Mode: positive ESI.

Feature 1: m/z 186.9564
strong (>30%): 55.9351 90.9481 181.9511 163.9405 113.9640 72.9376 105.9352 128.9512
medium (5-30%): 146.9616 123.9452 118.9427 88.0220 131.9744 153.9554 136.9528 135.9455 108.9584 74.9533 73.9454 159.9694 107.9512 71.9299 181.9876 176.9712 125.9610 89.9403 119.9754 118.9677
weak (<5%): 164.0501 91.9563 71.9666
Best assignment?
Reads as inorganic or metal-containing ion. Eluted at 0.9 min.

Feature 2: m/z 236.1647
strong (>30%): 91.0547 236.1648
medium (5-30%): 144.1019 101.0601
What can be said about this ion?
Ion C14H22NO2+, likely [M]+ of C14H22NO2; structure open. Eluted at 0.7 min.
Chance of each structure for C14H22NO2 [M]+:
- C[N+](C)(CCCCC(=O)O)Cc1ccccc1 (in silico), p=0.17
- other, p=0.83
Assigned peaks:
- m/z 91.0547 C7H7+ loss of C7H15NO2
- m/z 101.0601 C5H9O2+ loss of C9H13N
- m/z 144.1019 C7H14NO2+ loss of C7H8
- m/z 236.1648 C14H22NO2+ (precursor)

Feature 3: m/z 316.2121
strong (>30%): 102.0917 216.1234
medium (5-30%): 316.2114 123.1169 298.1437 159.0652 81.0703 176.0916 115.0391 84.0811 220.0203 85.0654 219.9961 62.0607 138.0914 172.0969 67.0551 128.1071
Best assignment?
Ion C16H30NO5+, likely [M+H]+ of C16H29NO5; structure open. Eluted at 0.7 min.
Chance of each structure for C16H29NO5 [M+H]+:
- COC(=O)CCC(=O)OCCN1C(C)(C)CC(O)CC1(C)C, p=0.44
- C=C(CC(=O)OC)OOCCN1C(C)(C)CC(O)CC1(C)C, p=0.25
- other, p=0.31
Assigned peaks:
- m/z 62.0607 C2H8NO+
- m/z 67.0551 C5H7+
- m/z 81.0703 C6H9+
- m/z 84.0811 C5H10N+
- m/z 85.0654 C5H9O+
- m/z 102.0917 C5H12NO+
- m/z 115.0391 C5H7O3+
- m/z 123.1169 C9H15+ loss of C7H15NO5
- m/z 128.1071 C7H14NO+ loss of C9H16O4
- m/z 138.0914 C8H12NO+ loss of C8H18O4
- m/z 159.0652 C7H11O4+ loss of C9H19NO
- m/z 172.0969 C8H14NO3+ loss of C8H16O2
- m/z 176.0916 C7H14NO4+ loss of C9H16O
- m/z 216.1234 C10H18NO4+ loss of C6H12O
- m/z 316.2114 C16H30NO5+ (precursor)

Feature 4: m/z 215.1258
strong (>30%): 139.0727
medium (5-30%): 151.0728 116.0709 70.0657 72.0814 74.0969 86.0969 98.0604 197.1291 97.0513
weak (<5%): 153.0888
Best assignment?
Tentatively 2-N,4-N-bis(methoxymethyl)-1,3,5-triazine-2,4,6-triamine, COCNc1nc(N)nc(NCOC)n1 or a related isomer (C7H14N6O2, [M+H]+). Eluted at 0.6 min.
Chance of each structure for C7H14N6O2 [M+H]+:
- 2-N,2-N-bis(methoxymethyl)-1,3,5-triazine-2,4,6-triamine, COCN(COC)c1nc(N)nc(N)n1, p=0.30
- 2-N,4-N-bis(methoxymethyl)-1,3,5-triazine-2,4,6-triamine, COCNc1nc(N)nc(NCOC)n1, p=0.30
- other, p=0.40
Assigned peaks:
- m/z 70.0657 C4H8N+ loss of C3H7N5O2
- m/z 72.0814 C4H10N+ loss of C3H5N5O2
- m/z 74.0969 C4H12N+ loss of C3H3N5O2

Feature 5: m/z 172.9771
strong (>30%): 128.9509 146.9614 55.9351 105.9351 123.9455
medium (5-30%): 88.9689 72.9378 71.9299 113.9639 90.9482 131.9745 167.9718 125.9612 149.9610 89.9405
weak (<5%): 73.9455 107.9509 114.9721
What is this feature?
Reads as inorganic or metal-containing ion. Eluted at 0.8 min.

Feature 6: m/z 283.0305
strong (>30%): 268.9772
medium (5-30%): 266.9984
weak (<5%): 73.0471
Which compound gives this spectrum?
Reads as inorganic or metal-containing ion. Eluted at 1.1 min.

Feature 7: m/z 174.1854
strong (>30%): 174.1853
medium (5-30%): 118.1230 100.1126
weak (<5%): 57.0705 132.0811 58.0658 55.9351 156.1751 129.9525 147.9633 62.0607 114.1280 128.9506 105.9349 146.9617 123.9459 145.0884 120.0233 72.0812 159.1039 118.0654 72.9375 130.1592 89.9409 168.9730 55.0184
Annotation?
Ion C10H24NO+, likely [M+H]+ of C10H23NO; structure open. Likely class: Organonitrogen compounds. A better scan would help confirm this. Eluted at 0.7 min.
Chance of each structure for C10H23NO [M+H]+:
- 2-(dibutylamino)ethanol, CCCCN(CCO)CCCC, p=0.30
- 2-[bis(2-methylpropyl)amino]ethanol, CC(C)CN(CCO)CC(C)C, p=0.11
- other, p=0.59
Assigned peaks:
- m/z 57.0705 C4H9+ loss of C6H15NO
- m/z 58.0658 C3H8N+ loss of C7H16O
- m/z 62.0607 C2H8NO+ loss of C8H16
- m/z 72.0812 C4H10N+ loss of C6H14O
- m/z 100.1126 C6H14N+ loss of C4H10O
- m/z 114.1280 C7H16N+ loss of C3H8O
- m/z 118.1230 C6H16NO+ loss of C4H8
- m/z 130.1592 C8H20N+ loss of C2H4O
- m/z 156.1751 C10H22N+ loss of H2O
- m/z 174.1853 C10H24NO+ (precursor)

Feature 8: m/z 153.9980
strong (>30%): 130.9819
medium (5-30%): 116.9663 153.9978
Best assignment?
Reads as inorganic or metal-containing ion. Eluted at 0.9 min.

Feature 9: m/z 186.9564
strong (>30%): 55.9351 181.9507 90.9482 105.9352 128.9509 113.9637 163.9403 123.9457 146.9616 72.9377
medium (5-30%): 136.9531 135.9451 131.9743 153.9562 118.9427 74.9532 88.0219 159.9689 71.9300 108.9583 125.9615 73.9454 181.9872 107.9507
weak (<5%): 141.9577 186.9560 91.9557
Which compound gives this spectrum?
Reads as inorganic or metal-containing ion. Eluted at 1.3 min.

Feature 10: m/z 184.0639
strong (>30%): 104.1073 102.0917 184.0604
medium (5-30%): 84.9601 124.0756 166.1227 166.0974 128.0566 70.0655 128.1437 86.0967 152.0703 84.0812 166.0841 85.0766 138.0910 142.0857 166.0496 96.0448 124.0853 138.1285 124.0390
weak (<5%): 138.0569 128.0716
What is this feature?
Likely choline sulfate, C[N+](C)(C)CCOS(=O)(=O)[O-] (C5H13NO4S, [M+H]+). Likely class: Organic sulfuric acids and derivatives. A better scan would help confirm this. Eluted at 0.6 min.
Chance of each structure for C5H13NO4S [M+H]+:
- choline sulfate, C[N+](C)(C)CCOS(=O)(=O)[O-], p=0.78
- other, p=0.22
Assigned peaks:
- m/z 70.0655 C4H8N+ loss of CH6O4S
- m/z 84.0812 C5H10N+ loss of H4O4S
- m/z 86.0967 C5H12N+ loss of H2O4S
- m/z 96.0448 C5H6NO+ loss of H8O3S
- m/z 102.0917 C5H12NO+ loss of H2O3S
- m/z 104.1073 C5H14NO+ choline

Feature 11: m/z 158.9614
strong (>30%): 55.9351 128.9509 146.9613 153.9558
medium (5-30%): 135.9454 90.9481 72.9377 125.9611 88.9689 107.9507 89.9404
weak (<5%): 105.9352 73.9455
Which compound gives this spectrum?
Reads as inorganic or metal-containing ion. Eluted at 1.1 min.

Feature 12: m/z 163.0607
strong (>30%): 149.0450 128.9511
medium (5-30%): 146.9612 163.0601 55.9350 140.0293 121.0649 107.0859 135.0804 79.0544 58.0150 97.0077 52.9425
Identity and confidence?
Reads as siloxane background ion. Eluted at 0.7 min.

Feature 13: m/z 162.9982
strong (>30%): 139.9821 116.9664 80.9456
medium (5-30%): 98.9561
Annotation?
Reads as inorganic or metal-containing ion. Eluted at 1.1 min.

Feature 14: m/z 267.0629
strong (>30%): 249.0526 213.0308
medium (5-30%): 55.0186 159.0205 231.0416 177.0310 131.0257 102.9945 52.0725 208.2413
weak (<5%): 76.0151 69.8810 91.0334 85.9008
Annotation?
[M+H]+ of C9H15O7P; best candidate, uncertain: 3-[bis(2-carboxyethyl)phosphoryl]propanoic acid, O=C(O)CCP(=O)(CCC(=O)O)CCC(=O)O. Likely class: Carboxylic acids and derivatives. Eluted at 1.1 min.
Chance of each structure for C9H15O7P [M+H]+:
- 3-[bis(2-carboxyethyl)phosphoryl]propanoic acid, O=C(O)CCP(=O)(CCC(=O)O)CCC(=O)O, p=0.55
- other, p=0.45
Assigned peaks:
- m/z 55.0186 C3H3O+
- m/z 159.0205 C6H8O3P+ loss of C3H8O4
- m/z 177.0310 C6H10O4P+ loss of C3H6O3
- m/z 213.0308 C9H10O4P+ loss of 3 H2O
- m/z 231.0416 C9H12O5P+ loss of 2 H2O
- m/z 249.0526 C9H14O6P+ loss of H2O

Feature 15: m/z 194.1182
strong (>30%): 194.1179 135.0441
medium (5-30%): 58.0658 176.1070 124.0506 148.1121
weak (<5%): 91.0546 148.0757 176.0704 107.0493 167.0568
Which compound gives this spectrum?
Ion C11H16NO2+, likely [M]+ of C11H16NO2; structure open. Eluted at 0.6 min.
Chance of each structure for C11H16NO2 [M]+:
- (4-carboxyphenyl)methyl-trimethylazanium, C[N+](C)(C)Cc1ccc(C(=O)O)cc1, p=0.52
- (3-carboxyphenyl)methyl-trimethylazanium, C[N+](C)(C)Cc1cccc(C(=O)O)c1, p=0.06
- other, p=0.42
Assigned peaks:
- m/z 58.0658 C3H8N+ loss of C8H8O2
- m/z 91.0546 C7H7+ loss of C4H9NO2
- m/z 107.0493 C7H7O+ loss of C4H9NO
- m/z 135.0441 C8H7O2+ loss of C3H9N
- m/z 148.0757 C9H10NO+ loss of C2H6O
- m/z 148.1121 C10H14N+ loss of CH2O2
- m/z 176.1070 C11H14NO+ loss of H2O
- m/z 194.1179 C11H16NO2+ (precursor)

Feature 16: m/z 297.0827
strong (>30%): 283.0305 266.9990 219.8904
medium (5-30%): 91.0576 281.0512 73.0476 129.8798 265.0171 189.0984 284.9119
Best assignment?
Probably not a sample metabolite as such: iron adduct ion, FeC10H25O4S+. Eluted at 1.2 min.

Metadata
Source given for the study: environmental samples
MS platform: Q Exactive HF
Preparation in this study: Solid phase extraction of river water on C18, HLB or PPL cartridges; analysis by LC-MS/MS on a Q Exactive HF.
This injection: extract: HLB solid phase extraction; material: river water dissolved organic matter
Dataset: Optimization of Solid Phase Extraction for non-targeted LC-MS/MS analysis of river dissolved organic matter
